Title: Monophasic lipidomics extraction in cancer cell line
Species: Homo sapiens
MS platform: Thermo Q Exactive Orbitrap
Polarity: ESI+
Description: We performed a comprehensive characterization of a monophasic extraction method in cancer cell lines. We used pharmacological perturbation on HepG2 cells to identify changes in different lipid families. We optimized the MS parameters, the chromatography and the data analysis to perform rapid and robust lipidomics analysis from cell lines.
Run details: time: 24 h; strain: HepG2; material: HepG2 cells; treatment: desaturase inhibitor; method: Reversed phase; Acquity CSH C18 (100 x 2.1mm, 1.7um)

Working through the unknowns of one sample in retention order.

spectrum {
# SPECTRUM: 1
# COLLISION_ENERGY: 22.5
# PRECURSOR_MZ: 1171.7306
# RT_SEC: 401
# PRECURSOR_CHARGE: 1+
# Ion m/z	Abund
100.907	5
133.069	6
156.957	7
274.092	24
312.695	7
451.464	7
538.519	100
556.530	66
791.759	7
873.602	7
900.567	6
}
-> Tentative composition C57H107N2O22+. This ion alone may not settle the call. Much of the strong signal is not assigned to this ion.

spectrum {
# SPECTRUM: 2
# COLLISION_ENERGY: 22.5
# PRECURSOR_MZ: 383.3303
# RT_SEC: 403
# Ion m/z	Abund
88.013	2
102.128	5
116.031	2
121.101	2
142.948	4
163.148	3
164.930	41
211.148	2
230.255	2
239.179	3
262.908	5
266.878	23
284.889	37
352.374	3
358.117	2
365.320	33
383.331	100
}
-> Tentative composition C27H43O+. The call may need more than this one scan. The spectrum may be mixed.

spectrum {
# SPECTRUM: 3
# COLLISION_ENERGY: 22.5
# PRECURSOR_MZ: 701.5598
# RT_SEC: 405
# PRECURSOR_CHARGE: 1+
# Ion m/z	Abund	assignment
91.235	3
184.073	100	C5H15NO4P+
}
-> Lipid SM 34:2;O2 (C39H77N2O6P, [M+H]+); chains and positions are not fixed. A better scan would help confirm this.

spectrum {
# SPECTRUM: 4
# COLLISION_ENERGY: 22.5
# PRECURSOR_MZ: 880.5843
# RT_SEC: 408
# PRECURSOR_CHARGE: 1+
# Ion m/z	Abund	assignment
184.073	100	C5H15NO4P+
880.583	4	C52H83NO8P+ precursor
}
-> Tentative composition C52H83NO8P+.

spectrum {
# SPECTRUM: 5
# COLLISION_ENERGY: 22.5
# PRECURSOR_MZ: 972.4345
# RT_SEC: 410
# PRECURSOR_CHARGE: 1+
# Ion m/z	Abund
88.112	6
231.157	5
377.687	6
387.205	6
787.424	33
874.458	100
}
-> Neutral losses: H3PO4 to 874.458. By mass alone: 88.112 C5H14N+. No formula scored well. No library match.

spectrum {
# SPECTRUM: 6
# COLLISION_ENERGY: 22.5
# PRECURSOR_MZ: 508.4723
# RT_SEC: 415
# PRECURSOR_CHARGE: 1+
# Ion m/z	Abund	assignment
88.112	9	C5H14N+
250.254	5	C17H32N+
262.253	100	C18H32N+
280.265	11
387.830	2
399.345	2
490.462	19	C32H60NO2+ (H2O lost)
}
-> A weak lead: Cer 32:2;O2, C32H61NO3, [M+H]+.

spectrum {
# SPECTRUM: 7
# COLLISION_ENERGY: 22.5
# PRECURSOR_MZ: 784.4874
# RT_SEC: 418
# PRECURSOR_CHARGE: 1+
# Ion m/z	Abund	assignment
88.112	8	C5H14N+
120.966	20
164.009	42	C2H8NNaO4P+
184.073	32
185.076	8
339.290	20	C21H39O3+
548.843	6
599.502	81
621.487	8
643.468	100
741.447	46	C41H67NaO8P+ (C2H5N lost)
784.495	38	C43H72NNaO8P+ precursor
}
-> Tentative composition C43H72NNaO8P+. Class: Glycerophospholipids. This ion alone may not settle the call.

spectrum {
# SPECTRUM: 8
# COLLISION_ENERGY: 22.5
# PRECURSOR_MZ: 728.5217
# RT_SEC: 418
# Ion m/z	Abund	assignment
184.073	100	C5H15NO4P+
728.521	6	C40H75NO8P+ precursor
}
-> Likely formula C40H74NO8P ([M+H]+, ion C40H75NO8P+). Class: Glycerophospholipids.

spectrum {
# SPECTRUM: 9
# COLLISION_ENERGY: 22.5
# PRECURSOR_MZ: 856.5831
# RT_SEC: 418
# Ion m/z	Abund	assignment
86.096	2
120.966	6
184.073	100	C5H15NO4P+
207.998	57
649.518	6
671.502	20
769.472	3
}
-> Lipid PC 42:9 (C50H82NO8P, [M+H]+); chains and positions are not fixed. A better scan would help confirm this. The spectrum may be mixed.

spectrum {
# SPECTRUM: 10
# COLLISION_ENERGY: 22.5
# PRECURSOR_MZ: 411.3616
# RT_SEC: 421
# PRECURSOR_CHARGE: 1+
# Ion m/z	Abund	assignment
106.085	12
109.101	19	C8H13+
167.801	12
259.205	33	C18H27O+
272.862	16
328.207	14
393.351	93	C29H45+ (H2O lost)
411.359	100	C29H47O+ precursor
}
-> Tentative composition C29H47O+.
Chance of each structure for C29H46O [M+H]+: 0.28 4alpha-methyl-5alpha-ergosta-8,14,24(28)-trien-3beta-ol, C=C(CCC(C)C1CC=C2C3=C(CCC21C)C1(C)CCC(O)C(C)C1CC3)C(C)C | 0.20 4,4-Dimethylcholesta-8,14,24-trienol, CC(C)=CCCC(C)C1CC=C2C3=C(CCC21C)C1(C)CCC(O)C(C)(C)C1CC3 | 0.12 C=C(C)CCCC(C)C1CC=C2C3=C(CCC21C)C1(C)CCC(O)C(C)(C)C1CC3 | 0.40 none of these

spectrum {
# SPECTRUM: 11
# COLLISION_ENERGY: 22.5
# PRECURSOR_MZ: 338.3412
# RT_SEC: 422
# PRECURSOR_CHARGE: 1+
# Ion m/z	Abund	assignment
54.023	6
60.081	100	C3H10N+
64.984	6
69.051	5
69.070	7	C5H9+
83.086	7	C6H11+
88.113	14	C5H14N+
125.953	7
133.118	8
182.037	9
202.889	7
234.748	8
244.974	7
303.304	14	C22H39+ (H2O + NH3 lost)
338.342	56	C22H44NO+ precursor
}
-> Tentative composition C22H44NO+.

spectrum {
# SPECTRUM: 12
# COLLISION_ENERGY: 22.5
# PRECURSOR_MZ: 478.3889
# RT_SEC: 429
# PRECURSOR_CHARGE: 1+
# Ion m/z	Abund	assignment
88.112	100	C5H14N+
91.236	4
102.128	2
}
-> The ion is C29H52NO4+.

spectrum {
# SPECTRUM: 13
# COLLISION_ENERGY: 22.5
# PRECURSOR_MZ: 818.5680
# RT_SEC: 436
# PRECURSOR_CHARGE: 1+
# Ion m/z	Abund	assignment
184.073	100	C5H15NO4P+
818.568	5	C47H81NO8P+ precursor
}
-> Tentative composition C47H81NO8P+.

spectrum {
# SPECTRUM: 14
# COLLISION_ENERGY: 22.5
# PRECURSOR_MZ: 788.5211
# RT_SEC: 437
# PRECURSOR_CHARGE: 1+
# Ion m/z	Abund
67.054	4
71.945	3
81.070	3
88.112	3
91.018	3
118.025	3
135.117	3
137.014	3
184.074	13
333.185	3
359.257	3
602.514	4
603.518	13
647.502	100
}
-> The ion is C45H75NO8P+. A better scan would help confirm this.

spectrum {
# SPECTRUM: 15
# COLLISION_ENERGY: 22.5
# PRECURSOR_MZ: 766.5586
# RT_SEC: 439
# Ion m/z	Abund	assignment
88.112	3
313.237	3
313.273	100	C19H37O3+
339.289	92	C21H39O3+
339.331	3
}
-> Likely formula C40H77O10P ([M+NH4]+, ion C40H81NO10P+).
